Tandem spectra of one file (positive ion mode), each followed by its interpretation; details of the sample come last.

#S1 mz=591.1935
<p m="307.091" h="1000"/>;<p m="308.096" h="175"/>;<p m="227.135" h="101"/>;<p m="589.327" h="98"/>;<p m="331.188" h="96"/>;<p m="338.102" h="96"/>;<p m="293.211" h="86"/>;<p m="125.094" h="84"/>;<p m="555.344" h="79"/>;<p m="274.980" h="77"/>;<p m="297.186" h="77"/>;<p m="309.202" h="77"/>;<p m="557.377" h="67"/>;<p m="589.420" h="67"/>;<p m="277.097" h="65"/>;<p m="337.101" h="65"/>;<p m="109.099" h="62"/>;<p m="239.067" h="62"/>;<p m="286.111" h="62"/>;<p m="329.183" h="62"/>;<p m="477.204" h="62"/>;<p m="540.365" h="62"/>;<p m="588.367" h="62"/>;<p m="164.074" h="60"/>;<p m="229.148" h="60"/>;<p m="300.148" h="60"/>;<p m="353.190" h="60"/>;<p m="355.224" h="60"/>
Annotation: Composition C34H32NaO8+; not identified further. A better scan would help confirm this. (p = 0.92). Observed at 5.8 min.

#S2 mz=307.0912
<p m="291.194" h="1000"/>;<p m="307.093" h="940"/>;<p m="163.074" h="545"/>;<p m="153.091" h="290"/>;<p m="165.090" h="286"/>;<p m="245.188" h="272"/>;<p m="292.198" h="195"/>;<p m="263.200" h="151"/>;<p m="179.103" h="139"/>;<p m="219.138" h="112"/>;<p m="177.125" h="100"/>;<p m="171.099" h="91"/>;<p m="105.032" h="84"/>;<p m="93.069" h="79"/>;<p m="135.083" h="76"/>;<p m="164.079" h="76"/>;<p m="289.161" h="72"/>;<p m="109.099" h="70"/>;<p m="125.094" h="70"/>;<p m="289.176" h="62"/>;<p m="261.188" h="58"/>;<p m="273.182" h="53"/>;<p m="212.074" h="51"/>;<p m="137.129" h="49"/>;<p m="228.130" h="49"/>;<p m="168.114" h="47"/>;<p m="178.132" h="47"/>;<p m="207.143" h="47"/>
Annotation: Best ion formula, uncertain: C17H16NaO4+. Observed at 5.8 min.

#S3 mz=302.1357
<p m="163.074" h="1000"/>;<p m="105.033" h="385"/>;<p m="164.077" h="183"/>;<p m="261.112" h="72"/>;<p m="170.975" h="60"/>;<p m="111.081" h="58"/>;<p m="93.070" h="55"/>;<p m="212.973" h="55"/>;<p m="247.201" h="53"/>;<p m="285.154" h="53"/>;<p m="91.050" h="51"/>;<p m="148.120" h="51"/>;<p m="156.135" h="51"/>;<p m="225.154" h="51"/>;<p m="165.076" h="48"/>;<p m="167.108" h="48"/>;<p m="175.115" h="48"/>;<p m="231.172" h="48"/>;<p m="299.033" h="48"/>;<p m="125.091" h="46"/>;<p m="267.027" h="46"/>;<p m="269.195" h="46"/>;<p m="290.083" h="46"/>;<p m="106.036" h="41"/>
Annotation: Best ion formula, uncertain: C17H20NO4+. Another ion of the same compound would help confirm this. (p = 0.73). Observed at 5.8 min.

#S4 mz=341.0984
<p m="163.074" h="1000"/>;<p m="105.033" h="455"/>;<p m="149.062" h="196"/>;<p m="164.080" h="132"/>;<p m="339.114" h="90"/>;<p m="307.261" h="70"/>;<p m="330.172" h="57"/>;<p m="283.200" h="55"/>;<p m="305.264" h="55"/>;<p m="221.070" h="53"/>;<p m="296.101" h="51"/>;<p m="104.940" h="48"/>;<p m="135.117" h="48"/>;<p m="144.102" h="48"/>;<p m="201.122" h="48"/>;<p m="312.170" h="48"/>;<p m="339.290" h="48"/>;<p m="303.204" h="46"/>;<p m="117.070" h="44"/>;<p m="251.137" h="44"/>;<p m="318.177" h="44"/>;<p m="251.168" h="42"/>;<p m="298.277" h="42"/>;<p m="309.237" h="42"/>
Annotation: Best ion formula, uncertain: C19H17O6+. A better scan would help confirm this. (p = 0.84). Observed at 6.0 min.

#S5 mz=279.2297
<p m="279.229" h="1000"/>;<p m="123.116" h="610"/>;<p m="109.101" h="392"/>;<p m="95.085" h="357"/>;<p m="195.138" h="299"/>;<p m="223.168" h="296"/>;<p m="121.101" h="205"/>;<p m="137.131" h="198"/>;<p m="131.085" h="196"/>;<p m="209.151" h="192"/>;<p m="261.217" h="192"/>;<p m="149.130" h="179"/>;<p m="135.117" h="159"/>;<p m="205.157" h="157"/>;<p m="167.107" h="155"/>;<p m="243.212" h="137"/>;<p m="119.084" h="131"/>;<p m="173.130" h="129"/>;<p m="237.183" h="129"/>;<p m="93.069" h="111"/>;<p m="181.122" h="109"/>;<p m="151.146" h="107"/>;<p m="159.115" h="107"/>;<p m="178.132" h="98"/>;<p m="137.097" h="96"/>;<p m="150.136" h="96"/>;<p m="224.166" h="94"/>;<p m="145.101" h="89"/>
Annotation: Neutral losses: H2O to 261.217, C3H6 to 237.183, C4H8 to 223.168. Fragment formulas: 195.138 C12H19O2+, 123.116 C9H15+, 109.101 C8H13+, 95.085 C7H11+. Composition C18H31O2+; not identified further. Class: Fatty Acyls. (p = 1.00). Observed at 5.9 min.

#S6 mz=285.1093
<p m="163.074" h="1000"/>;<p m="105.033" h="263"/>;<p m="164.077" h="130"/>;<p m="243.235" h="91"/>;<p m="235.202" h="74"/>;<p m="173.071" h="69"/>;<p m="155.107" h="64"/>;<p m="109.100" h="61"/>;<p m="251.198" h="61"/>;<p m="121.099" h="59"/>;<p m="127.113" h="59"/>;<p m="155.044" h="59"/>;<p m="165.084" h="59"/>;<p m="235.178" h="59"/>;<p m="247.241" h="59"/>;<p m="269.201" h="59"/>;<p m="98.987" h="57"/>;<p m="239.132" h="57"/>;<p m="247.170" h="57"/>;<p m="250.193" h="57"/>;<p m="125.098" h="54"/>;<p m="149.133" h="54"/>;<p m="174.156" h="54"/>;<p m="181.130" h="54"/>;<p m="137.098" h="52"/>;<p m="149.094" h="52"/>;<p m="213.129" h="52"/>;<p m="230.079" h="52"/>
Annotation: C17H17O4+; most likely C17H16O4 as [M+H]+. No structure assigned. Class: Benzene and substituted derivatives. (p = 0.86). Observed at 5.8 min.
Ranked candidates for C17H16O4 [M+H]+: CC(COC(=O)c1ccccc1)OC(=O)c1ccccc1 (47%); 3-benzoyloxypropyl benzoate, O=C(OCCCOC(=O)c1ccccc1)c1ccccc1 (15%); none of these (38%)

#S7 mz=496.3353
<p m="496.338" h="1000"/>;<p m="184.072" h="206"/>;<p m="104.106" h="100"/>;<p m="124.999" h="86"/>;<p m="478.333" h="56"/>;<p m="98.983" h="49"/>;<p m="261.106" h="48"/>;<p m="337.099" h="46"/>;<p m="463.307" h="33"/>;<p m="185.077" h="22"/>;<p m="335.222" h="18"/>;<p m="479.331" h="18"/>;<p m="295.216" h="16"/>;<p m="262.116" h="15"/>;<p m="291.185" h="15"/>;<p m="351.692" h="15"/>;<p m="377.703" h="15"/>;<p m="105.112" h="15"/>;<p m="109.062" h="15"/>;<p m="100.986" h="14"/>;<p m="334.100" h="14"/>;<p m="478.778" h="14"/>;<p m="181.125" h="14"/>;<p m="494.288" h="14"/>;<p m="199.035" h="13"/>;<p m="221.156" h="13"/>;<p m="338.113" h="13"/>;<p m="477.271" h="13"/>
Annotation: Peaks explained: 184.072 C5H15NO4P+, 104.106 C5H14NO+. Best ion formula, uncertain: C24H51NO7P+. (p = 0.86). Observed at 5.8 min.

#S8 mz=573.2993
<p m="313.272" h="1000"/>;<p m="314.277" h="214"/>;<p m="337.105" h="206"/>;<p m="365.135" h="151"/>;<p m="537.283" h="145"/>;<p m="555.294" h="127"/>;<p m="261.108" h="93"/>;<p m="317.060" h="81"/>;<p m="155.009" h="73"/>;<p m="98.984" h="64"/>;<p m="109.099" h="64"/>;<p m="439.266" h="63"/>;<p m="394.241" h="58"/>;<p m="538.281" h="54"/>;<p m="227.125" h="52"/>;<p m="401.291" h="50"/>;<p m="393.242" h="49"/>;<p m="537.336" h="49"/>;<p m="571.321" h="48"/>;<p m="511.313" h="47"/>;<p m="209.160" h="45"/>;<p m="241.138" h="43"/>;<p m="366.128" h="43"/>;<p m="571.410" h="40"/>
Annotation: Tentatively the lipid LPI 16:0 (C25H49O12P, [M+H]+). (p = 0.61). Observed at 5.9 min.

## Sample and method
Source: Homo sapiens
MS platform: maXis
Preparation in this study: Skin swab extracts analysed by LC-MS/MS on a Bruker maXis qTOF; reference samples (standards, microbial cultures) run in the same way.
This injection: material: skin swab
Project: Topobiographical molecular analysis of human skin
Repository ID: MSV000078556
